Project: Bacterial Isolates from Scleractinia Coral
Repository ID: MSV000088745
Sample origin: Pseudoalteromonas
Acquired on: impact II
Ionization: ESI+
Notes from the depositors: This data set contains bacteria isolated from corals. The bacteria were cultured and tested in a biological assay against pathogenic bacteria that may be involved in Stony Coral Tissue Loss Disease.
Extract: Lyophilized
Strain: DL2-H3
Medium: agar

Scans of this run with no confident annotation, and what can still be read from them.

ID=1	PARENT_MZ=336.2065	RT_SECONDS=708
135.055 : 3% "C7H7N2O+"
146.096 : 1%
161.120 : 14% "C11H15N+•"
162.123 : 2%
174.127 : 7% "C12H16N+"
248.118 : 2%
264.150 : 1%
276.149 : 10% "C18H18N3+ (loss of C3H8O)"
277.152 : 2%
288.150 : 1%
292.144 : 61% "C18H18N3O+ (loss of C3H8)"
293.148 : 11%
304.181 : 3% "C20H22N3+ (loss of CH4O)"
306.160 : 8% "C19H20N3O+ (loss of C2H6)"
321.183 : 8% "C20H23N3O+•"
336.207 : 100% "C21H26N3O+ precursor"
Annotation: Tentatively CCc1[nH]c(C=C2N=C(c3ccc[nH]3)C=C2OC)c2c1CCCC2C or a related isomer (C21H25N3O, [M+H]+). Likely class: Pyrroles.
Structure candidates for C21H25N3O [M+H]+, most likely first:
  0.17 CCc1[nH]c(C=C2N=C(c3ccc[nH]3)C=C2OC)c2c1CCCC2C
  0.12 CCC1CCCc2c(C)[nH]c(C=c3[nH]c(=C4C=CC=N4)cc3OC)c21 (in silico)
  0.71 not listed

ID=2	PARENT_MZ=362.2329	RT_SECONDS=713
79.054 : 3%
105.070 : 37% "C8H9+"
134.060 : 100% "C8H8NO+"
162.055 : 15% "C9H8NO2+"
Annotation: Tentatively CCCCCCCCCCCC(=O)NC(=Cc1ccc(O)cc1)C(=O)O or a related isomer (C21H31NO4, [M+H]+). Likely class: Carboxylic acids and derivatives.
Structure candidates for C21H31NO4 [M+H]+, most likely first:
  0.70 CCCCCCCCCCCC(=O)NC(=Cc1ccc(O)cc1)C(=O)O
  0.30 not listed

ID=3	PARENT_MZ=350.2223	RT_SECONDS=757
135.055 : 7% "C7H7N2O+"
160.112 : 3% "C11H14N+"
175.135 : 8% "C12H17N+•"
188.143 : 5% "C13H18N+"
198.092 : 3% "C13H12NO+"
252.114 : 2%
266.129 : 2%
276.150 : 10% "C18H18N3+ (loss of C4H10O)"
277.153 : 3%
288.150 : 1%
292.145 : 61% "C18H18N3O+ (loss of C4H10)"
306.160 : 21% "C19H20N3O+ (loss of C3H8)"
318.197 : 2%
335.200 : 7% "C21H25N3O+•"
350.223 : 100% "C22H28N3O+ precursor"
Annotation: Tentatively CCc1[nH]c(C=C2N=C(c3ccc[nH]3)C=C2OC)c2c1CCCC2CC or a related isomer (C22H27N3O, [M+H]+). Likely class: Pyrroles.
Structure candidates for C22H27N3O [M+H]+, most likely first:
  0.12 CCc1[nH]c(C=C2N=C(c3ccc[nH]3)C=C2OC)c2c1CCCC2CC
  0.07 COC1=CC(c2ccc[nH]2)=NC1=Cc1[nH]c(C)c2c1C(C(C)C)CCC2 (in silico)
  0.81 not listed

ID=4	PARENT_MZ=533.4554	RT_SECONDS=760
67.055 : 5% "C5H7+"
81.070 : 17% "C6H9+"
95.086 : 23% "C7H11+"
105.070 : 9% "C8H9+"
109.101 : 12% "C8H13+"
121.100 : 10% "C9H13+"
137.132 : 7% "C10H17+"
533.455 : 100% "C34H61O4+ precursor"
Annotation: Tentative composition C34H61O4+.

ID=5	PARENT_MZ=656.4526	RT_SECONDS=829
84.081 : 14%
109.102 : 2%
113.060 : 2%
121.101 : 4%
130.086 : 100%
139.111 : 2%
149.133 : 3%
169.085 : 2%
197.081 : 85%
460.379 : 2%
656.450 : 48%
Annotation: Formula candidates: C39H62NO7+ (88% of fragment height). If right, neutral C39H61NO7, [M+H]+. Under C39H62NO7+: fragment formulas: 197.081 C10H13O4+, 130.086 C6H12NO2+, 121.101 C9H13+, 84.081 C5H10N+.

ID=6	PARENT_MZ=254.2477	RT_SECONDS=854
69.070 : 10% "C5H9+"
81.070 : 9% "C6H9+"
83.085 : 21% "C6H11+"
86.060 : 5% "C4H8NO+"
93.070 : 8% "C7H9+"
95.085 : 9% "C7H11+"
97.101 : 16% "C7H13+"
114.091 : 10% "C6H12NO+"
125.095 : 4% "C8H13O+"
135.116 : 8% "C10H15+"
139.111 : 4% "C9H15O+"
149.132 : 6%
153.126 : 2%
163.147 : 3%
170.153 : 3% "C10H20NO+ (loss of C6H12)"
184.168 : 2%
219.210 : 22% "C16H27+ (loss of H2O + NH3)"
237.220 : 22% "C16H29O+ (loss of NH3)"
254.247 : 100% "C16H32NO+ precursor"
Annotation: Likely formula C16H31NO ([M+H]+, ion C16H32NO+).

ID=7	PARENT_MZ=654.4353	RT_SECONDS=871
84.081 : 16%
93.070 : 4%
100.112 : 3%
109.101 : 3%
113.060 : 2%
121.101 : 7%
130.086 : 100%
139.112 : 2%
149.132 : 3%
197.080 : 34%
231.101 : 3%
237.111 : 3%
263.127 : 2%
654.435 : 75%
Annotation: Formula candidates: C39H60NO7+ (97% of fragment height); C32H65NO10P+ (97% of fragment height). Under C39H60NO7+: fragments: 197.080 C10H13O4+, 130.086 C6H12NO2+, 121.101 C9H13+, 84.081 C5H10N+.

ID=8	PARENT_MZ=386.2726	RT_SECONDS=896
81.071 : 5% "C6H9+"
95.085 : 5% "C7H11+"
104.053 : 55% "C4H10NS+"
105.070 : 4% "C8H9+"
150.058 : 100% "C5H12NO2S+"
338.269 : 11% "C20H36NO3+ (loss of CH4S)"
Annotation: Probably FA 16:1 amide of methionine, C21H39NO3S, as [M+H]+.

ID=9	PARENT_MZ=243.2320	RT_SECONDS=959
71.086 : 7% "C5H11+"
89.060 : 24%
95.086 : 8% "C7H11+"
103.075 : 25% "C5H11O2+"
117.091 : 9% "C6H13O2+"
145.122 : 4% "C8H17O2+ (loss of C7H14)"
243.232 : 100% "C15H31O2+ precursor"
Annotation: [M+H]+ of C15H30O2; probably Pentadecanoic acid, CCCCCCCCCCCCCCC(=O)O or a near isomer. Likely class: Fatty Acyls.
Structure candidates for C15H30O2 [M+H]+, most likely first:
  0.38 Pentadecanoic acid, CCCCCCCCCCCCCCC(=O)O
  0.07 Methyl tetradecanoate, CCCCCCCCCCCCCC(=O)OC
  0.55 not listed

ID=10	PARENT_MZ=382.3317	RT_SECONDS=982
69.070 : 2%
81.070 : 3%
86.097 : 100% "C5H12N+"
95.086 : 4% "C7H11+"
116.070 : 5% "C5H10NO2+"
132.102 : 96% "C6H14NO2+"
336.326 : 6% "C22H42NO+ (loss of CH2O2)"
380.317 : 2%
382.332 : 16% "C23H44NO3+ precursor"
Annotation: Likely formula C23H43NO3 ([M+H]+, ion C23H44NO3+). Likely class: Carboxylic acids and derivatives.

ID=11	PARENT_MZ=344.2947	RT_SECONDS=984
79.054 : 3%
105.070 : 100% "C8H9+"
122.097 : 19% "C8H12N+"
344.294 : 77% "C23H38NO+ precursor"
Annotation: Likely formula C23H37NO ([M+H]+, ion C23H38NO+).

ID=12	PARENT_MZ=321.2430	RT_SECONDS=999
81.070 : 5% "C6H9+"
95.086 : 8% "C7H11+"
109.064 : 39% "C7H9O+"
119.086 : 3% "C9H11+"
123.080 : 3% "C8H11O+"
165.127 : 28% "C11H17O+"
321.242 : 100% "C20H33O3+ precursor"
Annotation: Likely formula C20H32O3 ([M+H]+, ion C20H33O3+).

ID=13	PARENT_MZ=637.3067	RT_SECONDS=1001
83.050 : 5% "C5H7O+"
147.117 : 19% "C11H15+"
163.016 : 3% "C5H8O4P+"
197.081 : 3% "C10H13O4+"
239.047 : 10% "C11H12O4P+"
337.023 : 62% "C11H15O8P2+"
393.087 : 47% "C15H23O8P2+"
469.119 : 7% "C21H27O8P2+"
525.180 : 18% "C25H35O8P2+"
581.242 : 27% "C29H43O8P2+ (loss of C4H8)"
637.305 : 100% "C33H51O8P2+ precursor"
Annotation: Tentatively CC(C)(C)c1ccc(OP2(=O)OCC3(CO2)COP(=O)(Oc2ccc(C(C)(C)C)cc2C(C)(C)C)OC3)c(C(C)(C)C)c1 (C33H50O8P2, [M+H]+). Likely class: Organic phosphoric acids and derivatives.
Structure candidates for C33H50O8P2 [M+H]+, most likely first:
  0.64 CC(C)(C)c1ccc(OP2(=O)OCC3(CO2)COP(=O)(Oc2ccc(C(C)(C)C)cc2C(C)(C)C)OC3)c(C(C)(C)C)c1
  0.36 not listed

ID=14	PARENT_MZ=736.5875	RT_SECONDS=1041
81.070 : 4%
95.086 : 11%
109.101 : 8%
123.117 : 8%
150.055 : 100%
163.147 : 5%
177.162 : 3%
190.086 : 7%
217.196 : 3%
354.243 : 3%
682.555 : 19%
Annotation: Precursor loses 3 H2O to 682.555. Formula candidates: C47H78NO5+ (95% of fragment height). Under C47H78NO5+: assigned ions: 682.555 C47H72NO2+, 190.086 C11H12NO2+, 163.147 C12H19+, 150.055 C8H8NO2+, 123.117 C9H15+, 109.101 C8H13+, 95.086 C7H11+, 81.070 C6H9+.

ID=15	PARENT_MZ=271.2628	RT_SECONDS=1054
71.086 : 9% "C5H11+"
89.060 : 17%
97.101 : 8% "C7H13+"
103.075 : 15% "C5H11O2+"
117.091 : 9% "C6H13O2+"
131.106 : 4% "C7H15O2+"
139.112 : 5% "C9H15O+"
271.263 : 100% "C17H35O2+ precursor"
Annotation: Likely formula C17H34O2 ([M+H]+, ion C17H35O2+). Likely class: Fatty Acyls.
Structure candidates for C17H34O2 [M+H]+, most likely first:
  0.21 FA 17:0, CCCCCCCCCCCCCCCCC(=O)O
  0.08 Ethyl pentadecanoate, CCCCCCCCCCCCCCC(=O)OCC
  0.71 not listed

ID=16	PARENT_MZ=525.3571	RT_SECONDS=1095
93.070 : 7% "C7H9+"
109.101 : 7% "C8H13+"
121.101 : 12% "C9H13+"
149.132 : 5% "C11H17+"
197.080 : 100% "C10H13O4+"
525.357 : 13% "C33H49O5+ precursor"
Annotation: Tentative composition C33H49O5+. This ion alone may not settle the call.

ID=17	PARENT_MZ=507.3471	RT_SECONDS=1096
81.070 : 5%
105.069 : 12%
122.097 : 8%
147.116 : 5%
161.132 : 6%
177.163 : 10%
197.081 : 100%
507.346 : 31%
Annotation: Fragments with one fitting formula: 161.132 C12H17+, 147.116 C11H15+, 122.097 C8H12N+, 105.069 C8H9+, 81.070 C6H9+.

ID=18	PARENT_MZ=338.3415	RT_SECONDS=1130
69.070 : 7% "C5H9+"
71.086 : 3% "C5H11+"
81.070 : 6% "C6H9+"
83.086 : 15% "C6H11+"
86.060 : 3% "C4H8NO+"
93.070 : 5% "C7H9+"
95.085 : 8% "C7H11+"
97.101 : 12% "C7H13+"
100.076 : 7% "C5H10NO+"
107.085 : 5% "C8H11+"
109.101 : 5% "C8H13+"
111.080 : 5% "C7H11O+"
114.091 : 6% "C6H12NO+"
121.101 : 5% "C9H13+"
123.117 : 2% "C9H15+"
125.096 : 3% "C8H13O+"
128.107 : 3% "C7H14NO+"
135.117 : 6% "C10H15+"
149.132 : 3% "C11H17+"
303.305 : 7% "C22H39+ (loss of H2O + NH3)"
321.315 : 18% "C22H41O+ (loss of NH3)"
338.342 : 100% "C22H44NO+ precursor"
Annotation: Likely formula C22H43NO ([M+H]+, ion C22H44NO+). Likely class: Fatty Acyls.

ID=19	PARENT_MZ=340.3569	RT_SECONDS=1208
74.060 : 4% "C3H8NO+"
83.086 : 4% "C6H11+"
88.076 : 14% "C4H10NO+"
95.085 : 2% "C7H11+"
97.102 : 3% "C7H13+"
102.091 : 13% "C5H12NO+"
116.107 : 4% "C6H14NO+"
252.112 : 2%
338.342 : 9%
340.357 : 100% "C22H46NO+ precursor"
Annotation: Tentatively Docosanamide, CCCCCCCCCCCCCCCCCCCCCC(N)=O or a related isomer (C22H45NO, [M+H]+). Likely class: Fatty Acyls.
Structure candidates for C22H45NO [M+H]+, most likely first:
  0.67 Docosanamide, CCCCCCCCCCCCCCCCCCCCCC(N)=O
  0.33 not listed

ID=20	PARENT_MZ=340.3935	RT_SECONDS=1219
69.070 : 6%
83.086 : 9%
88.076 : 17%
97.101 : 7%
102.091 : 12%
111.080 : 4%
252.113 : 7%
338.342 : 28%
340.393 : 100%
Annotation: Fragments with one fitting formula: 111.080 C7H11O+, 102.091 C5H12NO+, 97.101 C7H13+, 88.076 C4H10NO+, 83.086 C6H11+, 69.070 C5H9+.

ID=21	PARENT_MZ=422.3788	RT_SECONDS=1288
105.070 : 4% "C8H9+"
134.096 : 20% "C9H12N+"
336.269 : 28% "C24H34N+ (loss of C6H14)"
422.378 : 100% "C30H48N+ precursor"
Annotation: Tentative composition C30H48N+. Likely class: Benzene and substituted derivatives.
